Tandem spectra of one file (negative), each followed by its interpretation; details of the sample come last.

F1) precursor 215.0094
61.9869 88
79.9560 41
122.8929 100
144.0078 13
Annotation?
Likely inorganic or metal-containing ion. Confidence 0.80. The spectrum may be mixed. Retention time: 3.1 min. Energy setting: 60.

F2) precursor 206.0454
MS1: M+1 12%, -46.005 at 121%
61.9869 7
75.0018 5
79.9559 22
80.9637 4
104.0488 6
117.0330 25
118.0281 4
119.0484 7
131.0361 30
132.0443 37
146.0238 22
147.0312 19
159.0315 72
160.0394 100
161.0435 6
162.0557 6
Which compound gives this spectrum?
Tentative composition C10H8NO4-. Retention time: 3.1 min. Energy setting: 60.

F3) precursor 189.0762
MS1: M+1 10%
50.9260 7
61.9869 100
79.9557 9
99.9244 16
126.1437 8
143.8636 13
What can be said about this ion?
Likely inorganic or metal-containing ion. Confidence 0.80. Retention time: 3.1 min. Energy setting: 60.

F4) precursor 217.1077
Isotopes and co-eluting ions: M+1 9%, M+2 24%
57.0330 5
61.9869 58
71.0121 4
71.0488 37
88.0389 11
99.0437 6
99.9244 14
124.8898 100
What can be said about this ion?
Likely inorganic or metal-containing ion. This scan alone may not settle the call. Confidence 0.78. Retention time: 3.1 min. Energy setting: 60.

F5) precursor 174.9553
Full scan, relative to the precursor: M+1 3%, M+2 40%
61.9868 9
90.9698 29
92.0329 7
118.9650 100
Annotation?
Likely inorganic or metal-containing ion. Confidence 0.80. Retention time: 3.1 min. Energy setting: 60.

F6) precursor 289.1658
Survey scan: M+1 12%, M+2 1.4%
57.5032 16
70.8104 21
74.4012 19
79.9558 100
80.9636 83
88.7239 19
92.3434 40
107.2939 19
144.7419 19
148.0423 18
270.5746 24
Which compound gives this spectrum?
Tentative composition C14H25O6-. This scan alone may not settle the call. Some main peaks are unassigned, so the spectrum may be mixed. Retention time: 3.1 min. Energy setting: 60.

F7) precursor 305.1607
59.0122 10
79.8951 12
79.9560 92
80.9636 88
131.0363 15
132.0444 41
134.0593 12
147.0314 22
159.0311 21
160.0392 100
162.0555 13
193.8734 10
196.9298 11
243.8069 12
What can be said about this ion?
Ion formula C14H25O7-; adduct and structure open. This ion alone may not settle the call. Some main peaks are unassigned, so the spectrum may be mixed. The spectrum may be mixed. Retention time: 3.1 min. Energy setting: 60.

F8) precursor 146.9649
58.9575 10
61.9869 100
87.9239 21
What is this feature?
Likely inorganic or metal-containing ion. This scan alone may not settle the call. Confidence 0.78. The spectrum may be mixed. Retention time: 3.2 min. Energy setting: 60.

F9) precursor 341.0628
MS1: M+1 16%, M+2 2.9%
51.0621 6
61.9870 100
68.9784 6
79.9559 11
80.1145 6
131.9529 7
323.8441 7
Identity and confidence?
Likely inorganic or metal-containing ion. Confidence 0.65. Retention time: 3.2 min. Energy setting: 60.

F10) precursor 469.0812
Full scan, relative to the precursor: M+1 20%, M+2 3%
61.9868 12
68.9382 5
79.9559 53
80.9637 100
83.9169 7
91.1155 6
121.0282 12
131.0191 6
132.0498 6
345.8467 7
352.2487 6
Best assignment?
Likely inorganic or metal-containing ion. Confidence 0.80. Retention time: 3.2 min. Energy setting: 60.

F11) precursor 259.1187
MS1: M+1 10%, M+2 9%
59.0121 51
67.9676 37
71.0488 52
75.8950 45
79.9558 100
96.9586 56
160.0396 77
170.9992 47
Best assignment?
Tentative composition C12H19O6-. This scan alone may not settle the call. Some main peaks are unassigned, so the spectrum may be mixed. Retention time: 3.3 min. Energy setting: 60.

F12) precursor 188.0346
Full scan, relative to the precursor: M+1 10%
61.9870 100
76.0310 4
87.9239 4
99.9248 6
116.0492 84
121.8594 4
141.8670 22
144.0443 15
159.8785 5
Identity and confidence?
Tentative composition C10H6NO3-. This ion alone may not settle the call. Retention time: 3.3 min. Energy setting: 60.

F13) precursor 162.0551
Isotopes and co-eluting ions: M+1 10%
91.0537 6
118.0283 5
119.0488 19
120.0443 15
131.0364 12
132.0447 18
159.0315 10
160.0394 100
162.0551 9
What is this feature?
Mass differences fit CH2O to 132.0447, C2H2O to 120.0443, HNCO to 119.0488. No formula scored well. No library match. Retention time: 3.3 min. Energy setting: 60.

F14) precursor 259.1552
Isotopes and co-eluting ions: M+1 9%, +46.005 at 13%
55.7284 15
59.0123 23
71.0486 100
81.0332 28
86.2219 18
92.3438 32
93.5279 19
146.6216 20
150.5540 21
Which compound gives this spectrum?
Tentative composition C13H23O5-. Some main peaks are unassigned, so the spectrum may be mixed. Retention time: 3.3 min. Energy setting: 60.

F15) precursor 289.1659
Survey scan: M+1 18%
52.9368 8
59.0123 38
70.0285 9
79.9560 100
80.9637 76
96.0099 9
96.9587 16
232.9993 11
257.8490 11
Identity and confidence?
Tentative composition C14H25O6-. This scan alone may not settle the call. Some main peaks are unassigned, so the spectrum may be mixed. Retention time: 3.4 min. Energy setting: 60.

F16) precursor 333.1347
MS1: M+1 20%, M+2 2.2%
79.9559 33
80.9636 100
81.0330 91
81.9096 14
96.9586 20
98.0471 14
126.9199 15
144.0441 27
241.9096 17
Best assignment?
Tentative composition C18H21O6-. This ion alone may not settle the call. Some main peaks are unassigned, so the spectrum may be mixed. Retention time: 3.4 min. Energy setting: 60.

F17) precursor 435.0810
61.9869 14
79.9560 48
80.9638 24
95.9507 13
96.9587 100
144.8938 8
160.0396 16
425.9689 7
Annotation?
Likely inorganic or metal-containing ion. Confidence 0.80. The spectrum may be mixed. Retention time: 3.4 min. Energy setting: 60.

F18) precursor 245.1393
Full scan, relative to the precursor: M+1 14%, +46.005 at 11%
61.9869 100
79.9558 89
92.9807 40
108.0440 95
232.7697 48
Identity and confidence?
Tentative composition C12H21O5-. Some main peaks are unassigned, so the spectrum may be mixed. Retention time: 3.4 min. Energy setting: 60.

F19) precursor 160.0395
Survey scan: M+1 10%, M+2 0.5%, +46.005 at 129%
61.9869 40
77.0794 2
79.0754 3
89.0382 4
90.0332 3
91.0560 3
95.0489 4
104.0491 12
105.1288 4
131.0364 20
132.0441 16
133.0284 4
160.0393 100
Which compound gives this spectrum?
Mass differences fit HCN to 133.0284, CO to 132.0441. Low-mass fragments fit 91.0560 C7H7-. No formula scored well. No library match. Retention time: 3.4 min. Energy setting: 60.

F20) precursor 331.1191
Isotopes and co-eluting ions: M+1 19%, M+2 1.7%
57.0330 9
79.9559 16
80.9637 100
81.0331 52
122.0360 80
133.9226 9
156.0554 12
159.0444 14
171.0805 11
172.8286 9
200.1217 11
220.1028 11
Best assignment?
Tentative composition C18H19O6-. This ion alone may not settle the call. Retention time: 3.4 min. Energy setting: 60.

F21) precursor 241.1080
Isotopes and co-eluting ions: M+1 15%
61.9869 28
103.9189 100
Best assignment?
Likely inorganic or metal-containing ion. Confidence 0.80. Retention time: 3.4 min. Energy setting: 60.

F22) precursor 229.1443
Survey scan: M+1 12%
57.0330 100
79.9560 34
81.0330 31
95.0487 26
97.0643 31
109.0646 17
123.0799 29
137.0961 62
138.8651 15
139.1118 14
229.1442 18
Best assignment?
Tentative composition C12H21O4-. This scan alone may not settle the call. Some main peaks are unassigned, so the spectrum may be mixed. Retention time: 3.5 min. Energy setting: 60.

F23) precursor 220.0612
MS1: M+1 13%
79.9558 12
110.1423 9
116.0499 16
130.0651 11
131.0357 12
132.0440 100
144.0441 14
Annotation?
Ion C11H10NO4-, likely [M-H]- of C11H11NO4; structure open. Retention time: 3.5 min. Energy setting: 60.

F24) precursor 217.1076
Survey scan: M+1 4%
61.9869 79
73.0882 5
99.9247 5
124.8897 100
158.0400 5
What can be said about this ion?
Likely inorganic or metal-containing ion. Confidence 0.80. Retention time: 3.6 min. Energy setting: 60.

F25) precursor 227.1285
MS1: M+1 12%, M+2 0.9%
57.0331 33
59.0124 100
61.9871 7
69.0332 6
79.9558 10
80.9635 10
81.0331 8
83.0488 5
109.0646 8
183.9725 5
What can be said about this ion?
Tentative composition C12H19O4-. Retention time: 3.6 min. Energy setting: 60.

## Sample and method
Organism: Rattus norvegicus
Mass spectrometer: Thermo Q Exactive Orbitrap
Preparation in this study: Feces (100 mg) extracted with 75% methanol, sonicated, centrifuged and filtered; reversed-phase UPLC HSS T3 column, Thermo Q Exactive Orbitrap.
Sample metadata: health: CCl4-induced liver fibrosis; dose: 0.07875 g/kg body weight; time: 2 weeks; material: feces; treatment: Rhododendron molle extract
Data set: Bashaga Mongolian medicine anti-liver based on ' intestinal flora-tryptophan metabolism-liver axis ' Study on the mechanism of fiber action
